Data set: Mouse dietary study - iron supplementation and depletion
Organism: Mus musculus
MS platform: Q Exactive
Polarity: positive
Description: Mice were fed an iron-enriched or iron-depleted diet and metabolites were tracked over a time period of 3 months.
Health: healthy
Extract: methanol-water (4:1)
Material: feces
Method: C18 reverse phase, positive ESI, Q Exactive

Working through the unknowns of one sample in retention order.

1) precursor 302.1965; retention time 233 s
83.0499 3 C5H7O+
84.0815 6 C5H10N+
86.0973 3 C5H12N+
100.0762 10 C5H10NO+
101.0602 10 C5H9O2+
112.0762 41 C6H10NO+
121.1016 2 C9H13+
140.0708 35 C7H10NO2+
149.0963 3 C10H13O+
159.0922 3
166.1235 7 C10H16NO+
184.1335 16 C10H18NO2+
202.1443 4 C10H20NO3+
220.1696 2 C14H22NO+ (CH6O4 lost)
238.1806 5 C14H24NO2+ (CH2O2 + H2O lost)
248.1654 2 C15H22NO2+ (3 H2O lost)
266.1755 30 C15H24NO3+ (2 H2O lost)
266.2114 6
284.1904 2
284.2228 10
285.1245 3
302.1966 100 C15H28NO5+ precursor
Ion C15H28NO5+, likely [M+H]+ of C15H27NO5; structure open.

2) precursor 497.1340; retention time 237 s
76.0223 60 C2H6NS+
84.0450 8 C4H6NO+
115.9780 4
130.0501 81 C5H8NO3+
142.0325 7 C6H8NOS+
148.0395 40 C8H6NO2+
162.0223 15 C5H8NO3S+
170.0281 8 C7H8NO2S+
172.0607 41 C7H10NO4+
179.0488 24
183.0605 4
187.0542 6
189.0330 42 C6H9N2O3S+
215.0816 4
229.0644 17 C9H13N2O3S+
247.0753 36
257.0584 6
275.0695 100 C10H15N2O5S+
332.9355 5
350.1015 7 C12H20N3O7S+
378.1141 6 C17H20N3O5S+
422.0968 4
Ion C20H25N4O9S+, likely [M+H]+ of C20H24N4O9S; structure open.

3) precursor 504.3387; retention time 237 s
87.0446 7 C4H7O2+
89.0604 100 C4H9O2+
91.9236 4
131.0708 5 C6H11O3+
133.0863 80 C6H13O3+
177.1125 24 C8H17O4+
179.8643 4
221.1389 5 C10H21O5+
267.0231 4
283.1744 4
303.1763 3
307.6718 3
401.4762 3
459.2824 27 C20H43O11+ (C2H7N lost)
504.3363 16 C22H50NO11+ precursor
[M+NH4]+ of C22H46O11; best candidate, uncertain: CCOCCOCCOCCOCCOCCOCCOCCOCCOCCOCCO.
Possible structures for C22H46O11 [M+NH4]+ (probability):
- CCOCCOCCOCCOCCOCCOCCOCCOCCOCCOCCO: 0.64
- OCCOCCOCCOCCOCCCCOCCOCCOCCOCCOCCO: 0.03
- other: 0.33

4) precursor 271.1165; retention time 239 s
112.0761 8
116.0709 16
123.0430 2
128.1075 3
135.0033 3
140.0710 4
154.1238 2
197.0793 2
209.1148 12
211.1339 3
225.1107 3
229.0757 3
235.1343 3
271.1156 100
Neutral losses: CH2O2 to 225.1107. By mass alone: 140.0710 C7H10NO2+, 128.1075 C7H14NO+, 116.0709 C5H10NO2+, 112.0761 C6H10NO+. No formula scored well. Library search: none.

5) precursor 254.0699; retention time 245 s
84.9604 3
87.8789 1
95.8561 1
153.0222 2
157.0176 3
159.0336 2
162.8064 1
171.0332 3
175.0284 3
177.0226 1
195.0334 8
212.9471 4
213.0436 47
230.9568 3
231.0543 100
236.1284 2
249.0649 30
Likely metal adduct ion.

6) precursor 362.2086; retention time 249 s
81.0705 8 C6H9+
99.0811 19 C6H11O+
100.0763 14 C5H10NO+
114.0556 4 C5H8NO2+
116.0711 71 C5H10NO2+
118.0867 15 C5H12NO2+
120.0812 95 C8H10N+
131.0495 11 C9H7O+
158.1177 6 C8H16NO2+
196.1336 4
201.1387 14 C13H17N2+
202.1226 9 C13H16NO+
219.1491 3
230.1177 31 C14H16NO2+
232.1545 5 C11H22NO4+
247.1443 100 C14H19N2O2+
263.1390 48 C14H19N2O3+ (C5H9NO lost)
291.1953 5
309.2061 5
344.2408 3
345.1811 7 C19H25N2O4+ (NH3 lost)
362.2066 20 C19H28N3O4+ precursor
[M+H]+ of C19H27N3O4; a weak lead is Val-Phe-Pro, CC(C)C(N)C(=O)NC(Cc1ccccc1)C(=O)N1CCCC1C(=O)O or something close to it.

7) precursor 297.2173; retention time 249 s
81.0707 1
84.9603 3
95.0860 1
102.9706 1
110.0715 1
116.0711 1
151.1478 1
158.9281 2
176.9384 1
177.1385 3 C11H17N2+
186.9224 2
204.9331 3
214.9178 2
222.9443 1
223.1433 3
232.9285 17
232.9519 1
250.9391 10
261.1963 23 C16H25N2O+ (2 H2O lost)
279.1263 2
279.2069 48 C16H27N2O2+ (H2O lost)
297.2174 100 C16H29N2O3+ precursor
Ion C16H29N2O3+, likely [M+H]+ of C16H28N2O3; structure open.

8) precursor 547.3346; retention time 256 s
75.8823 2
87.0447 9 C4H7O2+
89.0603 100 C4H9O2+
109.8825 2
131.0705 4
133.0862 59 C6H13O3+
177.1123 15 C8H17O4+
189.8976 2
226.0416 2
239.0772 2
244.2185 2
470.0826 2
516.2164 2
536.7630 2
Likely dodecaethylene glycol, OCCOCCOCCOCCOCCOCCOCCOCCOCCOCCOCCOCCO (C24H50O13, [M+H]+). Likely class: Organooxygen compounds.
Possible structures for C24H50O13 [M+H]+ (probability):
- dodecaethylene glycol, OCCOCCOCCOCCOCCOCCOCCOCCOCCOCCOCCOCCO: 0.84
- other: 0.16

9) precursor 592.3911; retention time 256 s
87.0449 12 C4H7O2+
89.0603 100 C4H9O2+
106.0434 4
131.0712 5 C6H11O3+
133.0860 74 C6H13O3+
177.1120 22 C8H17O4+
192.9942 5
204.8165 4
221.1369 4
349.9740 6
468.7789 6
486.1241 5
547.3345 12 C24H51O13+ (C2H7N lost)
586.2780 5
592.3863 15 C26H58NO13+ precursor
Ion C26H58NO13+, likely [M+NH4]+ of C26H54O13; structure open. Likely class: Organooxygen compounds.
Possible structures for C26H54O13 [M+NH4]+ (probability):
- CCOCCOCCOCCOCCOCCOCCOCCOCCOCCOCCOCCOCCO: 0.43
- OCCOCCOCCOCCOCCOCCCCOCCOCCOCCOCCOCCOCCO: 0.05
- other: 0.52

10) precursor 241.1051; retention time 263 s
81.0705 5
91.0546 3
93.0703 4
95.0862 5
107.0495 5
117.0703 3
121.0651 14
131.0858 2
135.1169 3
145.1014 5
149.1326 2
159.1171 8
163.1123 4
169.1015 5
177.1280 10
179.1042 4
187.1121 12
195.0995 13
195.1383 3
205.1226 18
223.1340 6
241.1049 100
Ion formula C10H18NaO5+; adduct and structure open. This ion alone may not settle the call.

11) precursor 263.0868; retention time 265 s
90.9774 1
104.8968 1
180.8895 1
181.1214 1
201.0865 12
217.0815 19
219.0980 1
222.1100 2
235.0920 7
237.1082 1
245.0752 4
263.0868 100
Neutral losses: CO to 235.0920, CH2O2 to 217.0815. Formula candidates: C11H20O3PS+ 0.14. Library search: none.

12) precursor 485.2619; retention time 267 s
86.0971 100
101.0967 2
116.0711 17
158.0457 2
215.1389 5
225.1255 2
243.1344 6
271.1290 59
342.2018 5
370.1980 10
By mass alone: 116.0711 C5H10NO2+, 86.0971 C5H12N+. Formula candidates: C22H37N4O8+ 0.10. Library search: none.

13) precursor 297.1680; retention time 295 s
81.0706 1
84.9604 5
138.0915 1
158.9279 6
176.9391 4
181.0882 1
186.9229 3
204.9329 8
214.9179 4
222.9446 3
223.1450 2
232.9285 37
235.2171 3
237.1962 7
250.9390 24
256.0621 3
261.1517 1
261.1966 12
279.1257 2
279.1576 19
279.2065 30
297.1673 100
Likely inorganic or metal-containing ion. This scan alone may not settle the call.

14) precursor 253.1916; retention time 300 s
81.0704 1
95.0865 1
107.0498 1
138.0916 1
151.1227 1
152.1318 1
193.0839 1
193.1704 1
207.1381 1
207.1858 10 C13H23N2+ (CH2O2 lost)
235.1337 2
235.1807 44 C14H23N2O+ (H2O lost)
253.1913 100 C14H25N2O2+ precursor
[M+H]+ of C14H24N2O2; best candidate, uncertain: 10-(1-methylimidazol-2-yl)decanoic acid, Cn1ccnc1CCCCCCCCCC(=O)O.
Possible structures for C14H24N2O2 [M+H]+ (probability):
- 10-(1-methylimidazol-2-yl)decanoic acid, Cn1ccnc1CCCCCCCCCC(=O)O: 0.50
- other: 0.50

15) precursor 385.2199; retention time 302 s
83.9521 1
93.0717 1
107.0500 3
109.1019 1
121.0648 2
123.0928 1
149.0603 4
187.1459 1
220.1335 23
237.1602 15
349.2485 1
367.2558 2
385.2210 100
Ion formula C18H34NaO7+; adduct and structure open. This ion alone may not settle the call.

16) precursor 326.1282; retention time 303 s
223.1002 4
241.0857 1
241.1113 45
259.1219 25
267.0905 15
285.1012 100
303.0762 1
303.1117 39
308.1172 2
Likely metal adduct ion.

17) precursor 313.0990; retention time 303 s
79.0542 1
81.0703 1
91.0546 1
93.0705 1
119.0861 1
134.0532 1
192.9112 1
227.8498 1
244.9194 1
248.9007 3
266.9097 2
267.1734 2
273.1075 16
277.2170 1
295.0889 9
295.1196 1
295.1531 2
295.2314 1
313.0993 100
Neutral losses: H2O to 295.0889. By mass alone: 119.0861 C9H11+, 91.0546 C7H7+, 81.0703 C6H9+. No formula scored well. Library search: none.

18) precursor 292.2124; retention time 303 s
81.0706 9 C6H9+
87.0447 22 C4H7O2+
93.0705 8 C7H9+
95.0861 15 C7H11+
99.0447 100 C5H7O2+
109.1018 10 C8H13+
111.0809 13 C7H11O+
113.0601 9 C6H9O2+
115.0395 23 C5H7O3+
117.0551 43 C5H9O3+
119.0862 8 C9H11+
123.0808 19 C8H11O+
133.1015 6 C10H13+
139.0756 21 C8H11O2+
161.1325 9 C12H17+
175.1483 16 C13H19+
185.1329 6
193.1591 8 C13H21O+ (CH9NO4 lost)
203.1434 12 C14H19O+ (H11NO4 lost)
221.1539 42 C14H21O2+ (H9NO3 lost)
239.1644 26 C14H23O3+ (2 H2O + NH3 lost)
274.1110 26
A weak lead: FA 14:1;O3, C14H26O5, [M+NH4]+.

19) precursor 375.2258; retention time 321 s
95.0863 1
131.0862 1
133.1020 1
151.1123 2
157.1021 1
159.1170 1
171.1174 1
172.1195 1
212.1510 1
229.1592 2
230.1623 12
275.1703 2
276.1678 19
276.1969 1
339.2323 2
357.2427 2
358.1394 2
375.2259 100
Tentative composition C19H32N2NaO4+. This ion alone may not settle the call.

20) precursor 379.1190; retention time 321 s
91.9212 3
98.0396 3
229.1588 8 C16H21O+
251.1407 85 C16H20NaO+
269.1519 22 C16H22NaO2+
275.1631 3
297.1462 100 C17H22NaO3+ (H2O3S lost)
297.1799 5
299.1620 5 C17H24NaO3+ (SO3 lost)
300.2973 3
311.0843 14
315.1560 24
333.1130 33 C16H22NaO4S+ (CH2O2 lost)
379.1181 19 C17H24NaO6S+ precursor
Ion C17H24NaO6S+, likely [M+Na]+ of C17H24O6S; structure open. This ion alone may not settle the call.

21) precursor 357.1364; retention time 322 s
83.0498 3
90.9773 27
97.0652 6 C6H9O+
133.1014 3
145.1016 2
147.0807 2
147.1172 4
157.1012 2
169.1015 10 C13H13+
171.1170 21 C13H15+
173.0961 7 C12H13O+
187.1485 2
193.1227 2
211.1484 18 C16H19+
217.1229 6 C14H17O2+
220.9345 22
229.1590 83 C16H21O+
231.1745 2
257.1537 3
275.1643 100 C17H23O3+ (H2O3S lost)
288.9223 8
339.2329 4
Tentative composition C17H25O6S+. This ion alone may not settle the call.

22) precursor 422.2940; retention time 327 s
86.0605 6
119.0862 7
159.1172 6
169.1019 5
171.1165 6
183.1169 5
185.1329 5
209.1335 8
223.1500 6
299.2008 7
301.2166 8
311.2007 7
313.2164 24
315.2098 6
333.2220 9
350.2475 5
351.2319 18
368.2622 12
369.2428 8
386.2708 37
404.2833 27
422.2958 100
Neutral losses: H2O to 404.2833, 3 H2O to 368.2622. By mass alone: 169.1019 C13H13+, 159.1172 C12H15+, 119.0862 C9H11+, 86.0605 C4H8NO+. No formula scored well. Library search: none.
